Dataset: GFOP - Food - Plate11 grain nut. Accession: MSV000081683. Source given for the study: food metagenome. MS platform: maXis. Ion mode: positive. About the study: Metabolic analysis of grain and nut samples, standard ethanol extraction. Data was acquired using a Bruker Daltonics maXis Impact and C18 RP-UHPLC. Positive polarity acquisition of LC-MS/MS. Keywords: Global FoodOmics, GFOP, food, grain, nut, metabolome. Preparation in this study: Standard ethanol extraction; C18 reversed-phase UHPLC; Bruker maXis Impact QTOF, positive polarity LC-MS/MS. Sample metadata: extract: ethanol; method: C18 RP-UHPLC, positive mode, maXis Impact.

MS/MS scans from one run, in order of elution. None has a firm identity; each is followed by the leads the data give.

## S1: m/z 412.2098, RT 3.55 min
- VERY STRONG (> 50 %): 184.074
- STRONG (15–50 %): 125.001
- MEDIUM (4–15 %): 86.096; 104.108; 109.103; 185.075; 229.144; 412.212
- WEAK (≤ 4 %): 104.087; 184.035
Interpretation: Tentatively the lipid LPC 9:1;O (C17H34NO8P, [M+H]+). Confidence 0.51.

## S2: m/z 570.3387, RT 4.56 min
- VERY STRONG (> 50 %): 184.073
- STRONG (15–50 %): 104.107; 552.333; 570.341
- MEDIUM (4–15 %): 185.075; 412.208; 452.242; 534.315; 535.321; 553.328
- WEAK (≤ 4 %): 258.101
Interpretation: Tentatively the lipid LPC 18:1;O3 (C26H52NO10P, [M+H]+). Confidence 0.92.

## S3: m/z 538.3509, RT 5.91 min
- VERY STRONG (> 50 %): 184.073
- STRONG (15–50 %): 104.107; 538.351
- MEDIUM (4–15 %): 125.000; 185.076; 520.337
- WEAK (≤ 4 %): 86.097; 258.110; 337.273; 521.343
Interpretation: Likely the lipid LPC 18:1;O (C26H52NO8P, [M+H]+). Confidence 0.90.

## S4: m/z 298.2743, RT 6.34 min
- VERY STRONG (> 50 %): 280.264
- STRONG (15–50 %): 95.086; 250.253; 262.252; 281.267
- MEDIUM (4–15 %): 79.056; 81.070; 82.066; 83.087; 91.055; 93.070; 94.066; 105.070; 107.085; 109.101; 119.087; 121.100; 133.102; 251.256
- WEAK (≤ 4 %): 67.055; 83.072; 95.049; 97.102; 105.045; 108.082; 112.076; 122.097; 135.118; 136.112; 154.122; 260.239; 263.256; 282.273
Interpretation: Tentatively the lipid SPB 18:2;O2 (C18H35NO2, [M+H]+). Confidence 0.58.

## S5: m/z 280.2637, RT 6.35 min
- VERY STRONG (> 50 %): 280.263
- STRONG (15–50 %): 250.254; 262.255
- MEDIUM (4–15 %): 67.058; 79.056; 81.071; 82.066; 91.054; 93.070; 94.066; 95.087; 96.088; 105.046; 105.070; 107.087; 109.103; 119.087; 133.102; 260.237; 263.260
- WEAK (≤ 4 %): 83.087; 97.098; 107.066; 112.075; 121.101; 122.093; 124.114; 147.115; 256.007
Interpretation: Composition C18H34NO+; not identified further. Another ion of the same compound would help confirm this.

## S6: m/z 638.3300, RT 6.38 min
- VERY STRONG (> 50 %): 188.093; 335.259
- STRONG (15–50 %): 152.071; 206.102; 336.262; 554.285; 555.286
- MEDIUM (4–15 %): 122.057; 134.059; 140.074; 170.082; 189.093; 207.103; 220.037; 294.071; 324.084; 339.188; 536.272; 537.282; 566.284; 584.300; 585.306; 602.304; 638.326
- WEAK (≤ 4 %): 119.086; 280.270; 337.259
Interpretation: [M+H]+ of C29H52NO12P; a weak lead is Hexosyl LPE 18:3, CCC=CCC=CCC=CCCCCCCCC(=O)OC(CO)COP(=O)(O)OCCNC1OC(CO)C(O)C(O)C1O or something close to it. Likely class: Glycerophospholipids. Confidence 0.57.
Chance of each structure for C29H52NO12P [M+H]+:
- Hexosyl LPE 18:3, CCC=CCC=CCC=CCCCCCCCC(=O)OC(CO)COP(=O)(O)OCCNC1OC(CO)C(O)C(O)C1O 0.19
- CCC=CCC=CCC=CCCCCCCCC(=O)OCC(O)COP(=O)(O)OCCNCC1(O)OCC(O)C(O)C1O (in silico) 0.07
- CCC=CCC=CCC=CCCCCCCCC(=O)OC(CO)COP(=O)(O)OCCNCC1(O)OCC(O)C(O)C1O (in silico) 0.04
- none of these 0.70

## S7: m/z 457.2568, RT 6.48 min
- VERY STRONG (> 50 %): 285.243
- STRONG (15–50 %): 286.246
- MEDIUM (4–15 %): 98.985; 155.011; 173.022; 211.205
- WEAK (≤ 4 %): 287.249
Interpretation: Tentatively the lipid LPG 14:0 (C20H41O9P, [M+H]+). Confidence 0.68.

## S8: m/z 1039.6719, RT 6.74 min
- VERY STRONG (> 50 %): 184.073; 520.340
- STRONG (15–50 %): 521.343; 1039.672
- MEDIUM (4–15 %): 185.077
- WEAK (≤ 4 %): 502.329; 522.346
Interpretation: Best ion formula, uncertain: C52H101N2O14P2+.

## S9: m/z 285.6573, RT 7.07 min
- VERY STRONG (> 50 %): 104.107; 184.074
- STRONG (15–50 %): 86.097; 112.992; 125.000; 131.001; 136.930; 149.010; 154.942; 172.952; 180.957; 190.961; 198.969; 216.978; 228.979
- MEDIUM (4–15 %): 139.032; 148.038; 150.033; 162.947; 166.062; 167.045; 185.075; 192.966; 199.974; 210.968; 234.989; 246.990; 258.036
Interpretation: No confident match or formula.

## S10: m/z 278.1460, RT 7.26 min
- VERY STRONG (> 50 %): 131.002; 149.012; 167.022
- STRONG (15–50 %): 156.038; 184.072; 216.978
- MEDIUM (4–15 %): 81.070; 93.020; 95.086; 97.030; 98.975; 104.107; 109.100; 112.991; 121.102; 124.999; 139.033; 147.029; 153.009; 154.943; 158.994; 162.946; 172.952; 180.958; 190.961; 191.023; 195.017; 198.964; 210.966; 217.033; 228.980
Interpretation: Low-mass fragments fit 104.107 C5H14NO+.

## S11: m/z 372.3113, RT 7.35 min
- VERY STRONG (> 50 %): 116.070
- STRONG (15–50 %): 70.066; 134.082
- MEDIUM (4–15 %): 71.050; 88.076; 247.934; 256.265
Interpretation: Low-mass fragments fit 116.070 C5H10NO2+, 88.076 C4H10NO+.

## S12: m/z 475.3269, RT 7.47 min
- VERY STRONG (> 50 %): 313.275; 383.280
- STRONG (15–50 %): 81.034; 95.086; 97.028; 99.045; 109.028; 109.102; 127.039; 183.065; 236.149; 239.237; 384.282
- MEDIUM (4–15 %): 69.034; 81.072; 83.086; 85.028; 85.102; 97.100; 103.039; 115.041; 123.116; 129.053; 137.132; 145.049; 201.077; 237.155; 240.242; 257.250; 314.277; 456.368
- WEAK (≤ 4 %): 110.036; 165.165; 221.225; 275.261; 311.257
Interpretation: Neutral losses: C6H10O5 to 313.275. Low-mass fragments fit 109.028 C6H5O2+, 99.045 C5H7O2+, 97.028 C5H5O2+, 95.086 C7H11+, 81.034 C5H5O+.

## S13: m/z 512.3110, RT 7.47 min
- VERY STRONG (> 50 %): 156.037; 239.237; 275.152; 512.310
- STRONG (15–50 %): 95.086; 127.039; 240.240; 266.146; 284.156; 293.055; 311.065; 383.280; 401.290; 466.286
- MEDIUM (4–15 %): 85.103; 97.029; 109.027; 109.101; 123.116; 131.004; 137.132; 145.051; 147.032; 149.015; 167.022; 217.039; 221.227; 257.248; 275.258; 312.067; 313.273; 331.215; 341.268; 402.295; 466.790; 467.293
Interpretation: Low-mass fragments fit 145.051 C7H5N4+, 127.039 C6H7O3+, 123.116 C9H15+, 109.101 C8H13+, 95.086 C7H11+.

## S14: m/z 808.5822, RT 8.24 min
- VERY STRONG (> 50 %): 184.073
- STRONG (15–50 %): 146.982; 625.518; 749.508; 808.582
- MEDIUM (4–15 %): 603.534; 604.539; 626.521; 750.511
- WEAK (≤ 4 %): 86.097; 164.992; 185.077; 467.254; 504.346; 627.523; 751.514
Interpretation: Best ion formula, uncertain: C44H84NNaO8P+. This scan alone may not settle the call. Confidence 0.76.

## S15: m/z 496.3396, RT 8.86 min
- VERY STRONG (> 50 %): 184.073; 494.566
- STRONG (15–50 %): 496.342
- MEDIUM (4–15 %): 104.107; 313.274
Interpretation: Composition C24H51NO7P+; not identified further.

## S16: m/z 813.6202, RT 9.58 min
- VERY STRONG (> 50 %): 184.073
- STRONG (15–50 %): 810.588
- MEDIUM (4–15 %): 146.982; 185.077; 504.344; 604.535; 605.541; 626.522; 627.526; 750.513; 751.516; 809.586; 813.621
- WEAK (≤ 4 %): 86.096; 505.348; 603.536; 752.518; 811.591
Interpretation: Lipid PC 38:3 (C46H86NO8P, [M+H]+); chains and positions are not fixed. The selected precursor is its M+1 isotope peak. Confidence 0.91.
